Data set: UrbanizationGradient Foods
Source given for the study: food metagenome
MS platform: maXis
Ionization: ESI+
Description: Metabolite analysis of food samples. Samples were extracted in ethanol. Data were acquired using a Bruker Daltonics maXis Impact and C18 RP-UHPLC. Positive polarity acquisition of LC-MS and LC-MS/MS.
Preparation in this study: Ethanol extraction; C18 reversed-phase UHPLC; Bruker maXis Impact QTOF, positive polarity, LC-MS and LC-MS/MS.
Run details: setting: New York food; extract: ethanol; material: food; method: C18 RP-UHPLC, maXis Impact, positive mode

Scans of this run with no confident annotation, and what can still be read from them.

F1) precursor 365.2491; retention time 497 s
m/z=121.101 | intensity=5 | id=C9H13+
m/z=131.087 | intensity=7 | id=C10H11+
m/z=133.099 | intensity=6
m/z=135.118 | intensity=13 | id=C10H15+
m/z=161.135 | intensity=8 | id=C12H17+
m/z=163.112 | intensity=10 | id=C11H15O+
m/z=177.129 | intensity=7 | id=C12H17O+
m/z=189.127 | intensity=16
m/z=201.126 | intensity=4
m/z=281.189 | intensity=4
m/z=309.184 | intensity=12 | id=C21H25O2+
m/z=310.191 | intensity=4
m/z=347.230 | intensity=5
m/z=365.248 | intensity=100 | id=C25H33O2+ (precursor)
Assignment: Ion formula probably C25H33O2+. A better scan would help confirm this. Estimated probability 0.74.
Structure candidates for C25H32O2 [M+H]+, most likely first: 4,4,4',4',6,6',7,7'-octamethyl-2,2'-spirobi[3H-chromene], Cc1cc2c(cc1C)C(C)(C)CC1(CC(C)(C)c3cc(C)c(C)cc3O1)O2: 8% | 4,4,4',4',7,7',8,8'-octamethyl-2,2'-spirobi[3H-chromene], Cc1ccc2c(c1C)OC1(CC2(C)C)CC(C)(C)c2ccc(C)c(C)c2O1: 5% | 4,4,4',4',6',7,7',8-octamethyl-2,2'-spirobi[3H-chromene], Cc1cc2c(cc1C)C(C)(C)CC1(CC(C)(C)c3ccc(C)c(C)c3O1)O2: 5% | 4,4,4',4',5',6,7,8'-octamethyl-2,2'-spirobi[3H-chromene], Cc1cc2c(cc1C)C(C)(C)CC1(CC(C)(C)c3c(C)ccc(C)c3O1)O2: 5% | something else: 77%

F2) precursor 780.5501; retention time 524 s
m/z=125.001 | intensity=2
m/z=146.983 | intensity=10 | id=C2H5NaO4P+
m/z=184.074 | intensity=100
m/z=185.077 | intensity=5
m/z=399.251 | intensity=4
m/z=403.282 | intensity=12 | id=C23H40NaO4+
m/z=404.284 | intensity=2
m/z=575.506 | intensity=4
m/z=576.507 | intensity=2
m/z=597.486 | intensity=8
m/z=598.489 | intensity=3
m/z=721.479 | intensity=7 | id=C39H71NaO8P+
m/z=722.479 | intensity=3
m/z=780.552 | intensity=11 | id=C42H80NNaO8P+ (precursor)
Assignment: Ion formula probably C42H80NNaO8P+. Class: Glycerophospholipids. Estimated probability 0.62.

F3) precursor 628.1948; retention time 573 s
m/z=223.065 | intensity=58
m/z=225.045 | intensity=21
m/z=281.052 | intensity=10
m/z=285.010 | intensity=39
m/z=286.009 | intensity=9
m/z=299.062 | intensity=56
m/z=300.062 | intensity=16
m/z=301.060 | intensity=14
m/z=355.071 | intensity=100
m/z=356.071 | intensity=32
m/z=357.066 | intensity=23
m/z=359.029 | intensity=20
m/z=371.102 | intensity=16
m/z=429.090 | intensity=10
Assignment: Likely siloxane background ion. Estimated probability 0.95.

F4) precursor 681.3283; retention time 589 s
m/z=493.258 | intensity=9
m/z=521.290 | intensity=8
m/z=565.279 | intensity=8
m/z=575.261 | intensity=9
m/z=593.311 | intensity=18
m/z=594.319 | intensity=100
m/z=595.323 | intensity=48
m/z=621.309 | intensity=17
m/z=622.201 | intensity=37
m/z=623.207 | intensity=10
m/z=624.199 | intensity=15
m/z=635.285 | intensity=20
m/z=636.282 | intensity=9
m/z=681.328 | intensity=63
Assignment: Losses from the precursor: C2H6O to 635.285, C2H4O2 to 621.309. Formula: undetermined. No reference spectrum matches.

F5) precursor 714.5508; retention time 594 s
m/z=233.227 | intensity=5 | id=C17H29+
m/z=245.228 | intensity=5 | id=C18H29+
m/z=250.253 | intensity=10 | id=C17H32N+
m/z=262.254 | intensity=100 | id=C18H32N+
m/z=263.257 | intensity=22
m/z=272.259 | intensity=7 | id=C16H34NO2+
m/z=280.265 | intensity=13 | id=C18H34NO+
m/z=504.479 | intensity=7 | id=C33H62NO2+
m/z=516.479 | intensity=25 | id=C34H62NO2+
m/z=517.482 | intensity=9
m/z=518.491 | intensity=6
m/z=534.489 | intensity=20 | id=C34H64NO3+
m/z=535.491 | intensity=7
m/z=696.540 | intensity=8 | id=C40H74NO8+
Assignment: A weak lead: HexCer 34:2;O3, C40H75NO9, [M+H]+. Estimated probability 0.53.

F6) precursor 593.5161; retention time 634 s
m/z=81.071 | intensity=6 | id=C6H9+
m/z=95.087 | intensity=7 | id=C7H11+
m/z=109.102 | intensity=10 | id=C8H13+
m/z=123.118 | intensity=5 | id=C9H15+
m/z=245.229 | intensity=9 | id=C18H29+
m/z=263.238 | intensity=11 | id=C18H31O+
m/z=311.259 | intensity=9 | id=C19H35O3+
m/z=313.275 | intensity=100 | id=C19H37O3+
m/z=314.279 | intensity=23
m/z=337.275 | intensity=64 | id=C21H37O3+
m/z=338.277 | intensity=17
m/z=339.287 | intensity=11
m/z=575.508 | intensity=26 | id=C37H67O4+
m/z=576.511 | intensity=18
Assignment: Ion formula probably C37H69O5+.

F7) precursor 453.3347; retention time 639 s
m/z=187.037 | intensity=100 | id=C9H8NaO3+
m/z=188.014 | intensity=2
m/z=188.039 | intensity=12
m/z=205.048 | intensity=5
m/z=284.815 | intensity=2
m/z=453.331 | intensity=13 | id=C28H46NaO3+ (precursor)
Assignment: Ion formula probably C28H46NaO3+. Estimated probability 0.58.
Structure candidates for C28H46O3 [M+Na]+, most likely first: Cc1c(O)cc2c(c1C=O)OC(C)(CCCC(C)CCCC(C)CCCC(C)C)CC2: 11% | Cc1cc(O)c(C=O)c2c1OC(C)(CCCC(C)CCCC(C)CCCC(C)C)CC2: 10% | CC(=O)c1c(O)ccc2c1OC(C)(CCCC(C)CCCC(C)CCCC(C)C)CC2: 6% | CC(=O)c1cc2c(cc1O)OC(C)(CCCC(C)CCCC(C)CCCC(C)C)CC2: 4% | something else: 69%

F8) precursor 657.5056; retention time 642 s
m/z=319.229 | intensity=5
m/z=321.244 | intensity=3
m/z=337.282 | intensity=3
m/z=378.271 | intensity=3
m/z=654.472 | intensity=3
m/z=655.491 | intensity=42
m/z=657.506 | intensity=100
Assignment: Ion formula C39H70NaO6+; adduct and structure open. A better scan would help confirm this.

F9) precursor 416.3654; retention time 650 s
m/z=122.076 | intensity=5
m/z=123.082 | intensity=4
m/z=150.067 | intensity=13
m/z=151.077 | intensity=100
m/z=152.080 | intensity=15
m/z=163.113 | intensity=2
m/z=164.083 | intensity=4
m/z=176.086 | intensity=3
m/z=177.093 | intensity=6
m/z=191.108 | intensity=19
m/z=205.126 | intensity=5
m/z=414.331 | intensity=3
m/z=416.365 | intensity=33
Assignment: Tentative formulas, best first: C24H51NO2P+ 0.10. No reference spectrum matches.

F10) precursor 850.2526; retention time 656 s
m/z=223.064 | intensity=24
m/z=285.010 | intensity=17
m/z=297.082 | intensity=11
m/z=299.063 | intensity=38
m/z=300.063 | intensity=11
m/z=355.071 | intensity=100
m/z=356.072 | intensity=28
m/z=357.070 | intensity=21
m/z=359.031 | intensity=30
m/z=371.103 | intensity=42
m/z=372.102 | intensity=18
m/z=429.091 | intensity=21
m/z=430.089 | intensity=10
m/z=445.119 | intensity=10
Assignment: Likely siloxane background ion. Estimated probability 0.95.

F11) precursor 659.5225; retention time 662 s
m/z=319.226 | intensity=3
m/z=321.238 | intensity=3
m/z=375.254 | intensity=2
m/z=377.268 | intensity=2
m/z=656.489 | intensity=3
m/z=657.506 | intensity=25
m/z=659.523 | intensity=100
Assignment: Ion formula C39H72NaO6+; adduct and structure open.

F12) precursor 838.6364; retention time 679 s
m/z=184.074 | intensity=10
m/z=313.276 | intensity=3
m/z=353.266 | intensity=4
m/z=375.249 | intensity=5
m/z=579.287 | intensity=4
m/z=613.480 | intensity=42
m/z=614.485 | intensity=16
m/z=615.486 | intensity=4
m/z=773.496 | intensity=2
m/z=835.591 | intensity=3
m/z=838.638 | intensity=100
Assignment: Ion formula C46H89NNaO10+; adduct and structure open. Another ion of the same compound would help confirm this.

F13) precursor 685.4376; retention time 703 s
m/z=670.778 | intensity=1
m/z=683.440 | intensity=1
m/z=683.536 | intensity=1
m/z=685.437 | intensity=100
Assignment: Ion formula C42H63NaO4P+; adduct and structure open. Another ion of the same compound would help confirm this.

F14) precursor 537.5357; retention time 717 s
m/z=115.964 | intensity=2
m/z=254.241 | intensity=1
m/z=281.297 | intensity=14 | id=C18H37N2+
m/z=282.281 | intensity=100 | id=C18H36NO+
m/z=283.284 | intensity=18
m/z=299.254 | intensity=1
m/z=299.308 | intensity=18 | id=C18H39N2O+
m/z=300.312 | intensity=6
m/z=301.315 | intensity=1
m/z=537.543 | intensity=2 | id=C34H69N2O2+ (precursor)
Assignment: Tentatively N-[2-(hexadecanoylamino)ethyl]hexadecanamide, CCCCCCCCCCCCCCCC(=O)NCCNC(=O)CCCCCCCCCCCCCCC or a related isomer (C34H68N2O2, [M+H]+). Class: Fatty Acyls. Estimated probability 0.68.
Structure candidates for C34H68N2O2 [M+H]+, most likely first: N-[2-(hexadecanoylamino)ethyl]hexadecanamide, CCCCCCCCCCCCCCCC(=O)NCCNC(=O)CCCCCCCCCCCCCCC: 68% | something else: 32%

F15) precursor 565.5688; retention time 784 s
m/z=158.964 | intensity=10
m/z=281.295 | intensity=18 | id=C18H37N2+
m/z=282.281 | intensity=100 | id=C18H36NO+
m/z=283.285 | intensity=16
m/z=299.309 | intensity=24 | id=C18H39N2O+
m/z=300.311 | intensity=5
m/z=309.325 | intensity=10
m/z=310.312 | intensity=86 | id=C20H40NO+
m/z=311.282 | intensity=5
m/z=311.316 | intensity=22
m/z=312.322 | intensity=6
m/z=327.338 | intensity=27 | id=C20H43N2O+
m/z=563.376 | intensity=11
m/z=565.571 | intensity=12 | id=C36H73N2O2+ (precursor)
Assignment: Likely N-[2-(hexadecanoylamino)ethyl]octadecanamide, CCCCCCCCCCCCCCCCCC(=O)NCCNC(=O)CCCCCCCCCCCCCCC or a close isomer (C36H72N2O2, [M+H]+). Estimated probability 0.73.
Structure candidates for C36H72N2O2 [M+H]+, most likely first: N-[2-(hexadecanoylamino)ethyl]octadecanamide, CCCCCCCCCCCCCCCCCC(=O)NCCNC(=O)CCCCCCCCCCCCCCC: 73% | something else: 27%

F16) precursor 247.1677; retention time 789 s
m/z=83.061 | intensity=1
m/z=107.061 | intensity=8 | id=C6H7N2+
m/z=124.088 | intensity=100 | id=C6H10N3+
m/z=125.090 | intensity=5
m/z=148.088 | intensity=34 | id=C8H10N3+
m/z=149.089 | intensity=4
m/z=165.114 | intensity=14 | id=C8H13N4+
m/z=189.114 | intensity=5 | id=C10H13N4+
m/z=206.135 | intensity=1
m/z=245.151 | intensity=1
Assignment: Ion formula probably C12H19N6+. Estimated probability 0.74.

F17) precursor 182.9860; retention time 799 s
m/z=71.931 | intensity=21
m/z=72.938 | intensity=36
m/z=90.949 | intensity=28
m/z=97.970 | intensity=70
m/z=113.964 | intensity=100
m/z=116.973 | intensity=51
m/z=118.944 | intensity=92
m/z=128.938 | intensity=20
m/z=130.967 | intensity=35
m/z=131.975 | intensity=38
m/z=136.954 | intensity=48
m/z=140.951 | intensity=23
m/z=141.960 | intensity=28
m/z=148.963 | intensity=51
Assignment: Likely inorganic or metal-containing ion. Estimated probability 0.80.
